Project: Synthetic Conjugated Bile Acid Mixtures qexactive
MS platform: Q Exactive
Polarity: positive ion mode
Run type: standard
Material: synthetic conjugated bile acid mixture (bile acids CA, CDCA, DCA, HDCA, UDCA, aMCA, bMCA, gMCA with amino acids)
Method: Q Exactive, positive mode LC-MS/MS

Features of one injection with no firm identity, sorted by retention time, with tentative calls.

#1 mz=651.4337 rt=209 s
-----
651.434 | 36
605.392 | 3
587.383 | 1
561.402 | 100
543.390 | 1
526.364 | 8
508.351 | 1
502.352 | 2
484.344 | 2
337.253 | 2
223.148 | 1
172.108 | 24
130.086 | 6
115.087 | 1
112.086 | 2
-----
Candidate ion formulas, none certain: C34H59N4O8+ (score 0.23, explains 100%). Fragments with one fitting formula: 172.108 C7H14N3O2+, 130.086 C6H12NO2+.

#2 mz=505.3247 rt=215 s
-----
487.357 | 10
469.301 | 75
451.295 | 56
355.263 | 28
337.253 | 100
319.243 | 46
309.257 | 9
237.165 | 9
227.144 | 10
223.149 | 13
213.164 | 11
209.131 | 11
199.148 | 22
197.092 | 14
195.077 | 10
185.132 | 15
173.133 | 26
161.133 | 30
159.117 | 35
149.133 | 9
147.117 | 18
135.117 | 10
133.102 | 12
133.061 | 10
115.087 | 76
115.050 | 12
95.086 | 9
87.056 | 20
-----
Fragments with one fitting formula: 173.133 C13H17+, 161.133 C12H17+, 159.117 C12H15+, 149.133 C11H17+, 147.117 C11H15+, 135.117 C10H15+, 133.102 C10H13+, 115.087 C5H11N2O+, 115.050 C4H7N2O2+, 95.086 C7H11+, 87.056 C3H7N2O+.

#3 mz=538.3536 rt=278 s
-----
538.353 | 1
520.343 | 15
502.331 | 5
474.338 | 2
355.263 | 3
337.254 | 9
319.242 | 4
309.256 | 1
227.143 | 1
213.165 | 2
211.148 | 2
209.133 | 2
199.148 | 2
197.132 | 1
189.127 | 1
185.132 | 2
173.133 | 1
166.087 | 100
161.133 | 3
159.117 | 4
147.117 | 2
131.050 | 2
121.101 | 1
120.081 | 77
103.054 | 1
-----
[M+H]+ of C33H47NO5; best candidate, uncertain: 7-oxophenylalaninolithocholic acid, CC(CCC(=O)NC(Cc1ccccc1)C(=O)O)C1CCC2C3C(=O)CC4CC(O)CCC4(C)C3CCC12C. Likely class: Steroids and steroid derivatives. (p = 0.66).
Possible structures for C33H47NO5 [M+H]+ (probability): 0.66 7-oxophenylalaninolithocholic acid, CC(CCC(=O)NC(Cc1ccccc1)C(=O)O)C1CCC2C3C(=O)CC4CC(O)CCC4(C)C3CCC12C | 0.34 other
Assigned peaks: 120.081 C8H10N+ | 166.087 C9H12NO2+ | 337.254 C24H33O+ | 502.331 C33H44NO3+ (loss of 2 H2O) | 520.343 C33H46NO4+ (loss of H2O) | 538.353 precursor

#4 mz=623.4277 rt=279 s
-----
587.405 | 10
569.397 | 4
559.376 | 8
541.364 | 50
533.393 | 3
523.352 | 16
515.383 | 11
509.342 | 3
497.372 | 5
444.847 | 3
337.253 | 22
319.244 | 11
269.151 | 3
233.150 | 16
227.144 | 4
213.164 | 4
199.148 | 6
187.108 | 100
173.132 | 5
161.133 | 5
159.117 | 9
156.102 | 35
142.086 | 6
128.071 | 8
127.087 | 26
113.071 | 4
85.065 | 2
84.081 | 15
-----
Best ion formula, uncertain: C34H59N2O8+. (p = 0.77).
Assigned peaks: 84.081 C5H10N+ | 127.087 C6H11N2O+ | 128.071 C6H10NO2+ | 142.086 C7H12NO2+ | 156.102 C8H14NO2+ | 159.117 C12H15+ | 161.133 C12H17+ | 173.132 C13H17+ | 187.108 C8H15N2O3+ | 199.148 C15H19+ | 233.150 C10H21N2O4+ | 319.244 C24H31+ | 337.253 C24H33O+ | 515.383 C31H51N2O4+ | 541.364 C32H49N2O5+ (loss of C2H10O3) | 559.376 C32H51N2O6+ (loss of C2H8O2) | 587.405 C34H55N2O6+ (loss of 2 H2O)

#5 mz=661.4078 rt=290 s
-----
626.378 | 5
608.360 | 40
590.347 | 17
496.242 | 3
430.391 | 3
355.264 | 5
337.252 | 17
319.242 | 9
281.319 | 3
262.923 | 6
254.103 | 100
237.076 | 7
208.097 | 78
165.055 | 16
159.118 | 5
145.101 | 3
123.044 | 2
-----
Candidate ion formulas, none certain: C36H57N2O9+ (score 0.29, explains 90%). Fragments with one fitting formula: 159.118 C12H15+.

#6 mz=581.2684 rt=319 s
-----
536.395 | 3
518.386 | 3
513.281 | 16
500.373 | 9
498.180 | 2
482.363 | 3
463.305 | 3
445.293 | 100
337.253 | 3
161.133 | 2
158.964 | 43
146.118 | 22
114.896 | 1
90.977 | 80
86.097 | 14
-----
Fragments with one fitting formula: 146.118 C7H16NO2+, 86.097 C5H12N+.

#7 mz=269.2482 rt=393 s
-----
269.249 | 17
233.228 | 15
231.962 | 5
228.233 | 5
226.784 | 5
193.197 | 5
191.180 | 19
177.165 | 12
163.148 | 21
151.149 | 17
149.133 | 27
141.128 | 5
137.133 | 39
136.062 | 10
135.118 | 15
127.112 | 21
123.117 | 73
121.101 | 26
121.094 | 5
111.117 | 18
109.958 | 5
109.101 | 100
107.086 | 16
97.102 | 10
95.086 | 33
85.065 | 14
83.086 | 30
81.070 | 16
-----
Ion C17H33O2+, likely [M+H]+ of C17H32O2; structure open. (p = 0.83).
Assigned peaks: 81.070 C6H9+ | 83.086 C6H11+ | 85.065 C5H9O+ | 95.086 C7H11+ | 97.102 C7H13+ | 107.086 C8H11+ | 109.101 C8H13+ | 111.117 C8H15+ | 121.101 C9H13+ | 123.117 C9H15+ | 127.112 C8H15O+ | 135.118 C10H15+ | 137.133 C10H17+ | 141.128 C9H17O+ | 151.149 C11H19+ | 191.180 C14H23+ (loss of C3H10O2) | 233.228 C17H29+ (loss of 2 H2O) | 269.249 precursor

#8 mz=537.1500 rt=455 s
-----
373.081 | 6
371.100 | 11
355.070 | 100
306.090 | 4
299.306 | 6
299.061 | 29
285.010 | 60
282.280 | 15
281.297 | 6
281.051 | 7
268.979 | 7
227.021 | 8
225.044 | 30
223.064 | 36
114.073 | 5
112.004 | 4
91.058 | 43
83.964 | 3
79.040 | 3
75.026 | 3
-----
Reads as siloxane background ion. (p = 0.95)

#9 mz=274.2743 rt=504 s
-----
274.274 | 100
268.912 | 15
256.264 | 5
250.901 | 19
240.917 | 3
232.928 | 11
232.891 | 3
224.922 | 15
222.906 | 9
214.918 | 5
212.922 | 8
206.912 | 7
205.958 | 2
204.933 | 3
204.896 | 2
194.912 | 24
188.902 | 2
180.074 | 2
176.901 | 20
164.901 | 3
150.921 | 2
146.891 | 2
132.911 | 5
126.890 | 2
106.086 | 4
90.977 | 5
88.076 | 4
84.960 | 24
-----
Reads as inorganic or metal-containing ion. (p = 0.80)
